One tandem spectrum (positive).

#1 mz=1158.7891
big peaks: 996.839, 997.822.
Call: Best ion formula, uncertain: C60H113NNaO18+. This ion alone may not settle the call. Observed at 23.9 min.

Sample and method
Organism or sample type: Homo sapiens
MS platform: LTQ Orbitrap Velos
Study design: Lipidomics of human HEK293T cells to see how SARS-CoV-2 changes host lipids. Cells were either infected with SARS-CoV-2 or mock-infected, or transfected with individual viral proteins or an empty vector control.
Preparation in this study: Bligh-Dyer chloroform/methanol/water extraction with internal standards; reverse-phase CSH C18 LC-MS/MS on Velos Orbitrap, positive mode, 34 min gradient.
Material: cells
Time: 48 h
Strain: HEK293T
Data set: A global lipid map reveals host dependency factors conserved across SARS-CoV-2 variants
